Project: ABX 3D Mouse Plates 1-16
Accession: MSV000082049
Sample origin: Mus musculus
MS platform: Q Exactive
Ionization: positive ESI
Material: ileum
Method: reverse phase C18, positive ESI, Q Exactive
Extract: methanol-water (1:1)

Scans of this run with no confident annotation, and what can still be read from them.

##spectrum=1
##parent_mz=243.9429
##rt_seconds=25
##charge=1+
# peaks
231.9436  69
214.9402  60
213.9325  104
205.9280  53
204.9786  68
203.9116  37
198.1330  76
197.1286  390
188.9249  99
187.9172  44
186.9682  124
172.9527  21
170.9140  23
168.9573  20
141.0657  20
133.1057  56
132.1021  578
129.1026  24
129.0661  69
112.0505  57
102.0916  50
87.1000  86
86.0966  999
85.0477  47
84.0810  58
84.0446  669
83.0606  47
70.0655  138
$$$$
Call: Mass differences fit CH2O to 213.9325. No formula scored well. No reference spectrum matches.

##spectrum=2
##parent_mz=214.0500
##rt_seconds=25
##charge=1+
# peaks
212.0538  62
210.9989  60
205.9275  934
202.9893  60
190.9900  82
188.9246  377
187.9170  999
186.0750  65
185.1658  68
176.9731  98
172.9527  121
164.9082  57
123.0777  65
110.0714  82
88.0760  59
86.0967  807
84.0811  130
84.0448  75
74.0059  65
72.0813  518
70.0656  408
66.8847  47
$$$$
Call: Low-mass fragments fit 110.0714 C5H8N3+, 72.0813 C4H10N+, 70.0656 C4H8N+. Commonly read as 70.0656 (proline immonium), though other structures fit. No formula scored well. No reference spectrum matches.

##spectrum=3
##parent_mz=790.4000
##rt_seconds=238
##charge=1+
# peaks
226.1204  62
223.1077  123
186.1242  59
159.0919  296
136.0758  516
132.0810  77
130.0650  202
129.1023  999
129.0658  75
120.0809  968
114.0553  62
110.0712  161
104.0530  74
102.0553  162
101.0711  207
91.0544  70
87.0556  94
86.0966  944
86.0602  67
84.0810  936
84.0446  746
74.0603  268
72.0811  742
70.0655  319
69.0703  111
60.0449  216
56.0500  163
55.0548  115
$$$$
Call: Low-mass fragments fit 159.0919 C10H11N2+, 136.0758 C8H10NO+, 132.0810 C9H10N+, 130.0650 C9H8N+, 129.1023 C6H13N2O+, 129.0658 C5H9N2O2+, 120.0809 C8H10N+, 114.0553 C5H8NO2+, 110.0712 C5H8N3+, 102.0553 C4H8NO2+, 101.0711 C4H9N2O+, 91.0544 C7H7+, 87.0556 C3H7N2O+, 86.0966 C5H12N+, 86.0602 C4H8NO+, 84.0810 C5H10N+, 84.0446 C4H6NO+, 74.0603 C3H8NO+, 72.0811 C4H10N+, 70.0655 C4H8N+, 69.0703 C5H9+, 60.0449 C2H6NO+, 56.0500 C3H6N+, 55.0548 C4H7+. Commonly read as 159.0919 (tryptophan immonium), 136.0758 (tyrosine immonium), 130.0650 (indole methylene), though other structures fit. No formula scored well. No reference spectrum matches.

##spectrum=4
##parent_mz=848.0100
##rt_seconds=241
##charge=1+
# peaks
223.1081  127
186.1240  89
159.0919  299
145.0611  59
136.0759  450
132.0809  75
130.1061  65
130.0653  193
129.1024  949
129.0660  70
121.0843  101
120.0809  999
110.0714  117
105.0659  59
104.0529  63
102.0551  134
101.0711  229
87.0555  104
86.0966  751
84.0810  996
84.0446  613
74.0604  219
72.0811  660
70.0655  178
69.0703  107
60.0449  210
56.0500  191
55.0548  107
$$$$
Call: Low-mass fragments fit 159.0919 C10H11N2+, 145.0611 C5H9N2O3+, 136.0759 C8H10NO+, 132.0809 C9H10N+, 130.0653 C9H8N+, 129.1024 C6H13N2O+, 129.0660 C5H9N2O2+, 120.0809 C8H10N+, 110.0714 C5H8N3+, 105.0659 C3H9N2O2+, 102.0551 C4H8NO2+, 101.0711 C4H9N2O+, 87.0555 C3H7N2O+, 86.0966 C5H12N+, 84.0810 C5H10N+, 84.0446 C4H6NO+, 74.0604 C3H8NO+, 72.0811 C4H10N+, 70.0655 C4H8N+, 69.0703 C5H9+, 60.0449 C2H6NO+, 56.0500 C3H6N+, 55.0548 C4H7+. Commonly read as 159.0919 (tryptophan immonium), 136.0759 (tyrosine immonium), 130.0653 (indole methylene), though other structures fit. No formula scored well. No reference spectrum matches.

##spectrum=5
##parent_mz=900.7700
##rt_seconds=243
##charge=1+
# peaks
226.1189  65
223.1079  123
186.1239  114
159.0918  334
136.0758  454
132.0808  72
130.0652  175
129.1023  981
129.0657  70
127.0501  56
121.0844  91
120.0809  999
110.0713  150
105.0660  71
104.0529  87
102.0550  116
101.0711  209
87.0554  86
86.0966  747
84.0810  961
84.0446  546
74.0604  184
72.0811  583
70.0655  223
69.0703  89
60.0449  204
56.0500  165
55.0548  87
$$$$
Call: Low-mass fragments fit 159.0918 C10H11N2+, 136.0758 C8H10NO+, 132.0808 C9H10N+, 130.0652 C9H8N+, 129.1023 C6H13N2O+, 129.0657 C5H9N2O2+, 127.0501 C5H7N2O2+, 120.0809 C8H10N+, 110.0713 C5H8N3+, 105.0660 C3H9N2O2+, 102.0550 C4H8NO2+, 101.0711 C4H9N2O+, 87.0554 C3H7N2O+, 86.0966 C5H12N+, 84.0810 C5H10N+, 84.0446 C4H6NO+, 74.0604 C3H8NO+, 72.0811 C4H10N+, 70.0655 C4H8N+, 69.0703 C5H9+, 60.0449 C2H6NO+, 56.0500 C3H6N+, 55.0548 C4H7+. Commonly read as 159.0918 (tryptophan immonium), 136.0758 (tyrosine immonium), 130.0652 (indole methylene), though other structures fit. No formula scored well. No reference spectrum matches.

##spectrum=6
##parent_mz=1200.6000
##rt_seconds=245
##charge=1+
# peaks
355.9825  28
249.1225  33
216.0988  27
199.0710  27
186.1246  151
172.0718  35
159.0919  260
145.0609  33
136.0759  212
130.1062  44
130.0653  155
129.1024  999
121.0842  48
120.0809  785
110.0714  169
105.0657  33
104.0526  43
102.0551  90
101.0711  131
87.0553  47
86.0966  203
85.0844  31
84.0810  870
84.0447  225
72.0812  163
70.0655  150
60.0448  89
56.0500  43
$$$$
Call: Low-mass fragments fit 159.0919 C10H11N2+, 136.0759 C8H10NO+, 130.0653 C9H8N+, 129.1024 C6H13N2O+, 120.0809 C8H10N+, 110.0714 C5H8N3+, 102.0551 C4H8NO2+, 101.0711 C4H9N2O+, 86.0966 C5H12N+, 84.0810 C5H10N+, 84.0447 C4H6NO+, 72.0812 C4H10N+, 70.0655 C4H8N+, 60.0448 C2H6NO+. Commonly read as 159.0919 (tryptophan immonium), 136.0759 (tyrosine immonium), 130.0653 (indole methylene), though other structures fit. No formula scored well. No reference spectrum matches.

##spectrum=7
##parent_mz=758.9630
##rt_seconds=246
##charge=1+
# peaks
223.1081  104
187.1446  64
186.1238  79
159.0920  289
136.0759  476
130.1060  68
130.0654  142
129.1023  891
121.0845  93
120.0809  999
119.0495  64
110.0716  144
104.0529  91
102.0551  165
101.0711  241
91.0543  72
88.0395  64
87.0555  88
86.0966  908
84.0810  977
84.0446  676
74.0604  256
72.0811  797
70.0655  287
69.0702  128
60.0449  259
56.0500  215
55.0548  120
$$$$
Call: Low-mass fragments fit 159.0920 C10H11N2+, 136.0759 C8H10NO+, 130.0654 C9H8N+, 129.1023 C6H13N2O+, 120.0809 C8H10N+, 110.0716 C5H8N3+, 102.0551 C4H8NO2+, 101.0711 C4H9N2O+, 91.0543 C7H7+, 88.0395 C3H6NO2+, 87.0555 C3H7N2O+, 86.0966 C5H12N+, 84.0810 C5H10N+, 84.0446 C4H6NO+, 74.0604 C3H8NO+, 72.0811 C4H10N+, 70.0655 C4H8N+, 69.0702 C5H9+, 60.0449 C2H6NO+, 56.0500 C3H6N+, 55.0548 C4H7+. Commonly read as 159.0920 (tryptophan immonium), 136.0759 (tyrosine immonium), 120.0809 (phenylalanine immonium), though other structures fit. No formula scored well. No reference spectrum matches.

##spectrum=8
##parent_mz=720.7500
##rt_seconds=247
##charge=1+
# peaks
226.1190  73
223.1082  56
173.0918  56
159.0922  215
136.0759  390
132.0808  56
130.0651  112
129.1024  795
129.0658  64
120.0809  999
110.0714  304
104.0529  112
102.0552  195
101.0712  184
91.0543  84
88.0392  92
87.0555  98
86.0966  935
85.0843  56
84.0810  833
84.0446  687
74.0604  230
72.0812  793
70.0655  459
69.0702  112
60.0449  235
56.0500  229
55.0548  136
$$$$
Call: Low-mass fragments fit 173.0918 C7H13N2O3+, 159.0922 C10H11N2+, 136.0759 C8H10NO+, 132.0808 C9H10N+, 130.0651 C9H8N+, 129.1024 C6H13N2O+, 129.0658 C5H9N2O2+, 120.0809 C8H10N+, 110.0714 C5H8N3+, 102.0552 C4H8NO2+, 101.0712 C4H9N2O+, 91.0543 C7H7+, 88.0392 C3H6NO2+, 87.0555 C3H7N2O+, 86.0966 C5H12N+, 84.0810 C5H10N+, 84.0446 C4H6NO+, 74.0604 C3H8NO+, 72.0812 C4H10N+, 70.0655 C4H8N+, 69.0702 C5H9+, 60.0449 C2H6NO+, 56.0500 C3H6N+, 55.0548 C4H7+. Commonly read as 159.0922 (tryptophan immonium), 136.0759 (tyrosine immonium), 120.0809 (phenylalanine immonium), though other structures fit. No formula scored well. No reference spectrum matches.

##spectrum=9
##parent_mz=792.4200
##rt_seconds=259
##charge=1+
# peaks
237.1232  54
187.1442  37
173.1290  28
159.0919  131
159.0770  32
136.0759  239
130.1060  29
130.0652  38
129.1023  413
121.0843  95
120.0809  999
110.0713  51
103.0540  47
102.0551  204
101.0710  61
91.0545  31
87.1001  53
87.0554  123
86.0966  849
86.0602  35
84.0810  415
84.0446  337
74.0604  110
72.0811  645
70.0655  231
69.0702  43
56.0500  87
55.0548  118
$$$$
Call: Low-mass fragments fit 159.0919 C10H11N2+, 136.0759 C8H10NO+, 129.1023 C6H13N2O+, 120.0809 C8H10N+, 110.0713 C5H8N3+, 102.0551 C4H8NO2+, 101.0710 C4H9N2O+, 87.0554 C3H7N2O+, 86.0966 C5H12N+, 84.0810 C5H10N+, 84.0446 C4H6NO+, 74.0604 C3H8NO+, 72.0811 C4H10N+, 70.0655 C4H8N+, 56.0500 C3H6N+, 55.0548 C4H7+. Commonly read as 136.0759 (tyrosine immonium), 120.0809 (phenylalanine immonium), 86.0966 (leucine or isoleucine immonium), though other structures fit. No formula scored well. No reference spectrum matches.

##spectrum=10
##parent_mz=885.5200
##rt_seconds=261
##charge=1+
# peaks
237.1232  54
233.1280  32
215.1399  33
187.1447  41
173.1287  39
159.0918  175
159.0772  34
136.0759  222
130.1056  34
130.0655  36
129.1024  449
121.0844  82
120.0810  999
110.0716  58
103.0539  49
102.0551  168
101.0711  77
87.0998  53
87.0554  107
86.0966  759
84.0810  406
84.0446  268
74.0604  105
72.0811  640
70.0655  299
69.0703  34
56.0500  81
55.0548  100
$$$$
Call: Low-mass fragments fit 159.0918 C10H11N2+, 136.0759 C8H10NO+, 129.1024 C6H13N2O+, 120.0810 C8H10N+, 110.0716 C5H8N3+, 102.0551 C4H8NO2+, 101.0711 C4H9N2O+, 87.0554 C3H7N2O+, 86.0966 C5H12N+, 84.0810 C5H10N+, 84.0446 C4H6NO+, 74.0604 C3H8NO+, 72.0811 C4H10N+, 70.0655 C4H8N+, 56.0500 C3H6N+, 55.0548 C4H7+. Commonly read as 159.0918 (tryptophan immonium), 136.0759 (tyrosine immonium), 120.0810 (phenylalanine immonium), though other structures fit. No formula scored well. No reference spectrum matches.

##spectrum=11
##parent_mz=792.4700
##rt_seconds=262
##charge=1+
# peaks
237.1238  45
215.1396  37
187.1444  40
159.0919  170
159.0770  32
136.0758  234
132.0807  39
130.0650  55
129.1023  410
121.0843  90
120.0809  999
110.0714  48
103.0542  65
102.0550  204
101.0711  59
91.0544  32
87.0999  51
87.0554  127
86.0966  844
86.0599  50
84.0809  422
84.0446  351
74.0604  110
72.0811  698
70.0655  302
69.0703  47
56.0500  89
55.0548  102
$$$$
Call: Low-mass fragments fit 159.0919 C10H11N2+, 136.0758 C8H10NO+, 130.0650 C9H8N+, 129.1023 C6H13N2O+, 120.0809 C8H10N+, 103.0542 C8H7+, 102.0550 C4H8NO2+, 101.0711 C4H9N2O+, 87.0554 C3H7N2O+, 86.0966 C5H12N+, 84.0809 C5H10N+, 84.0446 C4H6NO+, 74.0604 C3H8NO+, 72.0811 C4H10N+, 70.0655 C4H8N+, 56.0500 C3H6N+, 55.0548 C4H7+. Commonly read as 159.0919 (tryptophan immonium), 136.0758 (tyrosine immonium), 120.0809 (phenylalanine immonium), though other structures fit. No formula scored well. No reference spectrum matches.

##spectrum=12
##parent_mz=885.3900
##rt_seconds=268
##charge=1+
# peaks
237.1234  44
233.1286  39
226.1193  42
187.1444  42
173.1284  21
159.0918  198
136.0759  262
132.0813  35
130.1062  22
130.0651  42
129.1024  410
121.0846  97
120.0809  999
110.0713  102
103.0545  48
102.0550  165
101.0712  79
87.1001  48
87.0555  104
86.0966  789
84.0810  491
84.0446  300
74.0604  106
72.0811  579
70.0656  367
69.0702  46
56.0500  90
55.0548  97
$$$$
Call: Low-mass fragments fit 159.0918 C10H11N2+, 136.0759 C8H10NO+, 129.1024 C6H13N2O+, 120.0809 C8H10N+, 110.0713 C5H8N3+, 102.0550 C4H8NO2+, 101.0712 C4H9N2O+, 87.0555 C3H7N2O+, 86.0966 C5H12N+, 84.0810 C5H10N+, 84.0446 C4H6NO+, 74.0604 C3H8NO+, 72.0811 C4H10N+, 70.0656 C4H8N+, 56.0500 C3H6N+, 55.0548 C4H7+. Commonly read as 159.0918 (tryptophan immonium), 136.0759 (tyrosine immonium), 120.0809 (phenylalanine immonium), though other structures fit. No formula scored well. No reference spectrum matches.

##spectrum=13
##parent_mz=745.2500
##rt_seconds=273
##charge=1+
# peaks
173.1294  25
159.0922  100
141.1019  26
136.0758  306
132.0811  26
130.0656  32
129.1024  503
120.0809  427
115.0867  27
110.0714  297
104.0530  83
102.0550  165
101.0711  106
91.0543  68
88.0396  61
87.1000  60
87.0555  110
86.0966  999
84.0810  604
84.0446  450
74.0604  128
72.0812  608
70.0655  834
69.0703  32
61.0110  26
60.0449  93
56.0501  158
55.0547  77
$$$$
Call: Low-mass fragments fit 159.0922 C10H11N2+, 136.0758 C8H10NO+, 129.1024 C6H13N2O+, 120.0809 C8H10N+, 110.0714 C5H8N3+, 102.0550 C4H8NO2+, 101.0711 C4H9N2O+, 91.0543 C7H7+, 88.0396 C3H6NO2+, 87.0555 C3H7N2O+, 86.0966 C5H12N+, 84.0810 C5H10N+, 84.0446 C4H6NO+, 74.0604 C3H8NO+, 72.0812 C4H10N+, 70.0655 C4H8N+, 60.0449 C2H6NO+, 56.0501 C3H6N+, 55.0547 C4H7+. Commonly read as 136.0758 (tyrosine immonium), 120.0809 (phenylalanine immonium), 110.0714 (histidine immonium), though other structures fit. No formula scored well. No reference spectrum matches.

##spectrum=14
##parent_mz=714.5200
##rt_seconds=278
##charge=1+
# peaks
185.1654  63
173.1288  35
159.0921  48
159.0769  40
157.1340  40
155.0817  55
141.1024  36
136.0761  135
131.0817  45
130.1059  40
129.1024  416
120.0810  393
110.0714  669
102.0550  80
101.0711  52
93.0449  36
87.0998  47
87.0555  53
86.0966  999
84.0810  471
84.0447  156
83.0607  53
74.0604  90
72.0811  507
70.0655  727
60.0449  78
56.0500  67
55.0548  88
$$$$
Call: Low-mass fragments fit 155.0817 C7H11N2O2+, 136.0761 C8H10NO+, 129.1024 C6H13N2O+, 120.0810 C8H10N+, 110.0714 C5H8N3+, 102.0550 C4H8NO2+, 101.0711 C4H9N2O+, 87.0555 C3H7N2O+, 86.0966 C5H12N+, 84.0810 C5H10N+, 84.0447 C4H6NO+, 83.0607 C4H7N2+, 74.0604 C3H8NO+, 72.0811 C4H10N+, 70.0655 C4H8N+, 60.0449 C2H6NO+, 56.0500 C3H6N+, 55.0548 C4H7+. Commonly read as 120.0810 (phenylalanine immonium), 110.0714 (histidine immonium), 86.0966 (leucine or isoleucine immonium), though other structures fit. Tentative formulas, best first: C45H68N3O4+ (100% of fragment height). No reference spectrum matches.

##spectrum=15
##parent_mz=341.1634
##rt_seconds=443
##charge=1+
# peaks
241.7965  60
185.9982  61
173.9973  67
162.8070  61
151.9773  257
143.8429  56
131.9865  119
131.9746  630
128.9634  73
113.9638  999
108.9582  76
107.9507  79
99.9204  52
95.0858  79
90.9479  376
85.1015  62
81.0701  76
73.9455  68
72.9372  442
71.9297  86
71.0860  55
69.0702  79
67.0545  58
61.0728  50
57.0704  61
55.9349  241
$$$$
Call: Probably not a sample metabolite as such: iron adduct ion, FeC16H31NO3+. Confidence 0.58.

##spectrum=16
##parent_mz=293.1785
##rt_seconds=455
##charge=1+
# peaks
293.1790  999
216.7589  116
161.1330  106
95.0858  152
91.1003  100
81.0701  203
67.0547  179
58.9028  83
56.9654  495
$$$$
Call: Low-mass fragments fit 161.1330 C12H17+, 95.0858 C7H11+, 81.0701 C6H9+, 67.0547 C5H7+. No formula scored well. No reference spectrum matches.
